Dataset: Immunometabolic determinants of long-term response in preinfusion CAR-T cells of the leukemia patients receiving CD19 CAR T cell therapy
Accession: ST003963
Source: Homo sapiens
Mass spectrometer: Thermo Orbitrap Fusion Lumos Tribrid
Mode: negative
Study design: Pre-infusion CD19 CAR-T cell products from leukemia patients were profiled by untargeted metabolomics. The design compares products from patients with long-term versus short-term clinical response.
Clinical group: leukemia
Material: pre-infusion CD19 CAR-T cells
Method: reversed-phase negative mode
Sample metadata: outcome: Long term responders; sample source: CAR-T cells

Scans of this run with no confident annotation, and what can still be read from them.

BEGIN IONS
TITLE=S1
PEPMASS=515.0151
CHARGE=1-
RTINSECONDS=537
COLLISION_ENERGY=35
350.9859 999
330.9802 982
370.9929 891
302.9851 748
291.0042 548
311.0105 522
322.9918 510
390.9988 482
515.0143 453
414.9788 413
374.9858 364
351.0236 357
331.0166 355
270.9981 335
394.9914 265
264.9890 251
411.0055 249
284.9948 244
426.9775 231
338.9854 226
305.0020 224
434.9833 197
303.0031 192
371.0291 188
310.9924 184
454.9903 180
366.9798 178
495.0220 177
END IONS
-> Likely metal adduct ion. Confidence 0.76.

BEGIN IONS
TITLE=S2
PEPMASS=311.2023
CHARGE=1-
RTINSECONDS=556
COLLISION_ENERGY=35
149.0966 999 C10H13O-
311.2007 649 C21H27O2- (precursor)
183.0115 266
290.9852 79
250.9926 51
270.9990 49
202.9916 34
270.9821 33
222.9982 32
291.0048 29
112.9851 24
204.9893 23
230.9869 21
END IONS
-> C21H27O2-; most likely C21H28O2 as [M-H]-. No structure assigned. Likely class: Benzene and substituted derivatives. Confidence 0.82. The spectrum may be mixed.

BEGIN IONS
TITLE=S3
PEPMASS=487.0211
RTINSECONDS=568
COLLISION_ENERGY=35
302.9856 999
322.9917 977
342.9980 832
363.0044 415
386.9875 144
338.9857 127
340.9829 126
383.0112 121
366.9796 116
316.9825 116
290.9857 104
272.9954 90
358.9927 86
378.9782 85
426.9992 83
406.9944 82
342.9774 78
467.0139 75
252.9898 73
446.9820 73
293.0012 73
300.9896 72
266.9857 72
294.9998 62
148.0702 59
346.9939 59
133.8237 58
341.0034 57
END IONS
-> Likely metal adduct ion. Confidence 0.50.

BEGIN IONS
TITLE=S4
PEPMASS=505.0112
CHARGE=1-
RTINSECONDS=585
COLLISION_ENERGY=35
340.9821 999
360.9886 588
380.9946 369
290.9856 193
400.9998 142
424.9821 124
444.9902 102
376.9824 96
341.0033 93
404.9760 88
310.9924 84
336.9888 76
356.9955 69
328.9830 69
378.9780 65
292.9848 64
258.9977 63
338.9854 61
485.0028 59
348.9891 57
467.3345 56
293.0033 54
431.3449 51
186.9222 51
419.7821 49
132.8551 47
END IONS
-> Likely inorganic or metal-containing ion. Confidence 0.80.

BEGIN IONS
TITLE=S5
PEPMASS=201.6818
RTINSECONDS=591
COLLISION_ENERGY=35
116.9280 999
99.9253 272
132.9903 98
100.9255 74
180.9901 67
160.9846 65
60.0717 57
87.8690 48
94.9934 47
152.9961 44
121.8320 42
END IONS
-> Likely inorganic or metal-containing ion. Confidence 0.80. The spectrum may be mixed.

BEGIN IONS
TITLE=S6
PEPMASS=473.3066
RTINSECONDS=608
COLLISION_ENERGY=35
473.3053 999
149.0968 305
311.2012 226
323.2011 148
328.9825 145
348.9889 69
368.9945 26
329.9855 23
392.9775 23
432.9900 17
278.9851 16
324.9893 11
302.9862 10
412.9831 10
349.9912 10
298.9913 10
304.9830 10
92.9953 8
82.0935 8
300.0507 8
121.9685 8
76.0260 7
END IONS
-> Ranked ion formulas (unconfirmed): C32H41O3- (score 0.64, explains 38%). The first would be C32H42O3 as [M-H]-. Under C32H41O3-: assigned ions: 323.2011 C22H27O2-, 311.2012 C21H27O2-, 149.0968 C10H13O-. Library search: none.

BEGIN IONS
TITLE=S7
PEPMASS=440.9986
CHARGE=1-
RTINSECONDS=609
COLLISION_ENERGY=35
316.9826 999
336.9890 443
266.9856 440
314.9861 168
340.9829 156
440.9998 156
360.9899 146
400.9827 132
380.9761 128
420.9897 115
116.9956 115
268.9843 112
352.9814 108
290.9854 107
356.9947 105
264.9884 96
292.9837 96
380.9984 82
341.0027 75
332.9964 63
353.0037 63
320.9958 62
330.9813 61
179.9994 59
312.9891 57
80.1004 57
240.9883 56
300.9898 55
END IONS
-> Mass differences fit HF to 420.9897, C2H4O2 to 380.9761. Formula: undetermined. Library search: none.

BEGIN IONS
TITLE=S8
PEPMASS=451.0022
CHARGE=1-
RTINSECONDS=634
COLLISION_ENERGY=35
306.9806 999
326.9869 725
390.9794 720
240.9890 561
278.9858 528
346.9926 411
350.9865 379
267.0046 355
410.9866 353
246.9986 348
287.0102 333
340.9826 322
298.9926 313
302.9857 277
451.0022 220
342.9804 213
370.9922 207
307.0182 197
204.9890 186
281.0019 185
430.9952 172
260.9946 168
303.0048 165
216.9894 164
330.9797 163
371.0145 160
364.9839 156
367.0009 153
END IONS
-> Mass differences fit C2H4O2 to 390.9794. Formula: undetermined. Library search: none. The spectrum may be mixed.

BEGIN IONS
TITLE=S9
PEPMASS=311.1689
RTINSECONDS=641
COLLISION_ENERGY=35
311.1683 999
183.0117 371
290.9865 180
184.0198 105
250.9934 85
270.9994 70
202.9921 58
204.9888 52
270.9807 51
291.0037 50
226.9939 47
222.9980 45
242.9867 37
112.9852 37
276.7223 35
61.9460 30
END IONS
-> Ion formula C17H27O3S-; adduct and structure open. This scan alone may not settle the call. The spectrum may be mixed.

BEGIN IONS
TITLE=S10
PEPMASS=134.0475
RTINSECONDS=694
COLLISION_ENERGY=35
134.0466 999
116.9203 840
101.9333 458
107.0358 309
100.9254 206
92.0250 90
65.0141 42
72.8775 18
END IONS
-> Ion formula C5H4N5-; adduct and structure open. Much of the strong signal is not assigned to this ion.

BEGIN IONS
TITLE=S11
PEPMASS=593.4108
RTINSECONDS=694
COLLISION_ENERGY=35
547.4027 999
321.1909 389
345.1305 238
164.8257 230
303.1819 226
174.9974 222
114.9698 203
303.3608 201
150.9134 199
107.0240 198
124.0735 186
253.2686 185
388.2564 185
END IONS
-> Mass differences fit CH2O2 to 547.4027. Formula: undetermined. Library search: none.

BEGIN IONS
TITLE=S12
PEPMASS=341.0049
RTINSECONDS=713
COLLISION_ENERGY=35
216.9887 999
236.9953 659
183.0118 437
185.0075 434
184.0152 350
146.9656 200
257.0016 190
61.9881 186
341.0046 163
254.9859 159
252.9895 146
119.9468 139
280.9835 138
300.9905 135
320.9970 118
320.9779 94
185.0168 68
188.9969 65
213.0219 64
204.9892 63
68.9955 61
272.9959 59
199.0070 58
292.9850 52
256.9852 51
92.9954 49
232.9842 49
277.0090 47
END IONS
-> Mass differences fit HF to 320.9970, C2H4O2 to 280.9835. Formula: undetermined. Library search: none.

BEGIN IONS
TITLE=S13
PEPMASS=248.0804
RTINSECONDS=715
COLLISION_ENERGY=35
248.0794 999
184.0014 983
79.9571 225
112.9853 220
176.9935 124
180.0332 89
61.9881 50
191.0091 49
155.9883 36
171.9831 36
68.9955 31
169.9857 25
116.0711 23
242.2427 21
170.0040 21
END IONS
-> Likely multiply charged ion. This ion alone may not settle the call. Confidence 0.90.

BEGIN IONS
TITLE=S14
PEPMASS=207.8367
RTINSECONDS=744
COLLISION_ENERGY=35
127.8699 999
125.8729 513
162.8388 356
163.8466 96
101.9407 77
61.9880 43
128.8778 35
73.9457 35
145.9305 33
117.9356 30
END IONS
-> Likely inorganic or metal-containing ion. Confidence 0.80.

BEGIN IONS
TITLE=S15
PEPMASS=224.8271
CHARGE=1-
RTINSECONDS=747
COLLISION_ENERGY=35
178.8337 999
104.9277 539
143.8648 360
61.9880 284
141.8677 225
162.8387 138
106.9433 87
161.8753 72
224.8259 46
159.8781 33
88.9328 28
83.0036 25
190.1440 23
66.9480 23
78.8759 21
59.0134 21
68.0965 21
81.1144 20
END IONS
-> Likely inorganic or metal-containing ion. Confidence 0.80.

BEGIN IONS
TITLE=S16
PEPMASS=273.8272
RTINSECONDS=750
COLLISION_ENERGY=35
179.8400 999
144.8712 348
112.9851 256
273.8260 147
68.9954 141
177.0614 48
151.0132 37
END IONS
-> Likely inorganic or metal-containing ion. Confidence 0.80.

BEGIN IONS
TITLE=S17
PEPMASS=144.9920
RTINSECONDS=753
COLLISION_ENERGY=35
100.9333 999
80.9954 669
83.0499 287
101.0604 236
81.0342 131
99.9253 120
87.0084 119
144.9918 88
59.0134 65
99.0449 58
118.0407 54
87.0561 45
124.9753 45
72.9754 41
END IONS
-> Ion formula probably C3HF4O2-. Much of the strong signal is not assigned to this ion. The spectrum may be mixed.

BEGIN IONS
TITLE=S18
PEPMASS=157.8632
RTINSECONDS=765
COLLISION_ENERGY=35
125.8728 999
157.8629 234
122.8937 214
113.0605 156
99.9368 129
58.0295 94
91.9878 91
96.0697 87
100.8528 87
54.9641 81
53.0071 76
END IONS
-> Formula: undetermined. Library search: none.

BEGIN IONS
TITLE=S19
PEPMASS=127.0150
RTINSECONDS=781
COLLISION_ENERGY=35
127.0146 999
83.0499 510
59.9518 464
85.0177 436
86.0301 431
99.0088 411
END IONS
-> Ion formula probably C4H3N2O3-. The spectrum may be mixed.
